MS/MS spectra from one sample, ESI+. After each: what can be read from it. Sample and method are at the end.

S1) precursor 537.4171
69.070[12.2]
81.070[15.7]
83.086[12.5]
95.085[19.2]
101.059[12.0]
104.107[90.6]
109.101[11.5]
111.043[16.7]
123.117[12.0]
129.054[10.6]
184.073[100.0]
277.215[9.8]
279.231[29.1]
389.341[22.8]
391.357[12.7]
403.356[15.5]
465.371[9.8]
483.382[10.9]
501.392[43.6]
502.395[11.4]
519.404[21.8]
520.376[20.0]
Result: Losses from the precursor: H2O to 519.404, C6H10O4 to 391.357. Low-mass fragments fit 129.054 C6H9O3+, 123.117 C9H15+, 109.101 C8H13+, 104.107 C5H14NO+, 101.059 C5H9O2+, 95.085 C7H11+, 83.086 C6H11+, 81.070 C6H9+, 69.070 C5H9+. Commonly read as 104.107 (choline), though other structures fit. No confident formula. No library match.

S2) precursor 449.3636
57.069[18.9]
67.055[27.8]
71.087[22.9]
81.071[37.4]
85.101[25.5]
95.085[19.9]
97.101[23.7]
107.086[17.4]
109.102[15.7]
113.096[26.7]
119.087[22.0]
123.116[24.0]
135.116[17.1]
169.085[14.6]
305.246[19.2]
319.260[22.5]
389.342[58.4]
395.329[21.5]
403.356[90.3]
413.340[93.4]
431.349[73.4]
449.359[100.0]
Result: Losses from the precursor: 2 H2O to 413.340, CH2O2 to 403.356, 3 H2O to 395.329, C2H4O2 to 389.342. Low-mass fragments fit 135.116 C10H15+, 113.096 C7H13O+, 97.101 C7H13+, 85.101 C6H13+, 67.055 C5H7+, 57.069 C4H9+. No confident formula. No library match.

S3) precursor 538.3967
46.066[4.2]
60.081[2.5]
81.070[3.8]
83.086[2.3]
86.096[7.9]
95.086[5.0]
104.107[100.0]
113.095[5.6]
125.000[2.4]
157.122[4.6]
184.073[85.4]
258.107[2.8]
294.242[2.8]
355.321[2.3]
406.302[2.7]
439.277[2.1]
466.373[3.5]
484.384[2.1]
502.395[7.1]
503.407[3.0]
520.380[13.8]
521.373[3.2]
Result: Low-mass fragments fit 104.107 C5H14NO+, 95.086 C7H11+, 86.096 C5H12N+. Commonly read as 104.107 (choline), though other structures fit. No confident formula. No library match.

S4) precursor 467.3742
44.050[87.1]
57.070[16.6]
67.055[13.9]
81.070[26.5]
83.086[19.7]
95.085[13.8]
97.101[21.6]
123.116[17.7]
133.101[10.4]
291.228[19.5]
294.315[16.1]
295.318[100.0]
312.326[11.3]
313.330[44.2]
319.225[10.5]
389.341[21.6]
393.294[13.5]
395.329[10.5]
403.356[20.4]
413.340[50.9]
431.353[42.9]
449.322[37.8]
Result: Tentative composition C28H51O5+. This spectrum alone may not be enough to confirm it.

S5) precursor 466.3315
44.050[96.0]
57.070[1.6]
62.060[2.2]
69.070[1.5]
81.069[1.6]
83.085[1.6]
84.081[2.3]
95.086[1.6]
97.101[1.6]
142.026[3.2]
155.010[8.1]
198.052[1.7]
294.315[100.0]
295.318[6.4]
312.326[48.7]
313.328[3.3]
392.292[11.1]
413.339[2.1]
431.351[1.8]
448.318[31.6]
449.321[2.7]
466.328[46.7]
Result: Probably LPE O-18:1, C23H48NO6P, as [M+H]+.
Annotated peaks: 466.328 C23H49NO6P+ precursor | 448.318 C23H47NO5P+ loss of H2O | 392.292 C20H43NO4P+ loss of C3H6O2 | 312.326 C20H42NO+ loss of C3H7O5P | 294.315 C20H40N+ loss of C3H9O6P | 155.010 C3H8O5P+ | 44.050 C2H6N+

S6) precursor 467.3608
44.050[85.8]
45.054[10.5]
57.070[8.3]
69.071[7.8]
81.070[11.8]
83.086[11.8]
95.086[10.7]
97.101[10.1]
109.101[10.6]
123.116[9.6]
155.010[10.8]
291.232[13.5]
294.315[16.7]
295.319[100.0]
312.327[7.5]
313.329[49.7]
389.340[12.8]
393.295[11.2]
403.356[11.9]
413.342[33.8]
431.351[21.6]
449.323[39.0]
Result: Low-mass fragments fit 123.116 C9H15+, 109.101 C8H13+, 97.101 C7H13+, 95.086 C7H11+, 83.086 C6H11+, 81.070 C6H9+. No confident formula. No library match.

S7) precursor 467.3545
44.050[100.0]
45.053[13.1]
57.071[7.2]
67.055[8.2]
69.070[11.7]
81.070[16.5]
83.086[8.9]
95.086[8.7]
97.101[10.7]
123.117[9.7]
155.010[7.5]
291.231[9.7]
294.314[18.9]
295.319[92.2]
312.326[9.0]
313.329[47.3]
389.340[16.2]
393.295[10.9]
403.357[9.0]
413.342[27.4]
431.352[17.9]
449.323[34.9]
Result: Low-mass fragments fit 123.117 C9H15+, 97.101 C7H13+, 95.086 C7H11+, 83.086 C6H11+, 81.070 C6H9+, 69.070 C5H9+. No confident formula. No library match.

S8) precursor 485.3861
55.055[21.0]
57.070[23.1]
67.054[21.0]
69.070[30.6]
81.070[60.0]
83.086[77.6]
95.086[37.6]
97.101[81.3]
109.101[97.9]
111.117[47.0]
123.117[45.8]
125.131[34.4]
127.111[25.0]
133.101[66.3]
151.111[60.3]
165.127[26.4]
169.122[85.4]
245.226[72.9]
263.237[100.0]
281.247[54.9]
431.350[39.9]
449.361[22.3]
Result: Low-mass fragments fit 133.101 C10H13+, 123.117 C9H15+, 111.117 C8H15+, 109.101 C8H13+, 97.101 C7H13+, 95.086 C7H11+, 83.086 C6H11+, 81.070 C6H9+, 69.070 C5H9+, 67.054 C5H7+, 57.070 C4H9+, 55.055 C4H7+. Tentative formulas, best first: C29H49N4O2+ 0.12. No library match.

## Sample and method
Organism or sample type: Homo sapiens
Mass spectrometer: 6545 Q-TOF LC/MS
Dose: 30 uL injection
Dataset: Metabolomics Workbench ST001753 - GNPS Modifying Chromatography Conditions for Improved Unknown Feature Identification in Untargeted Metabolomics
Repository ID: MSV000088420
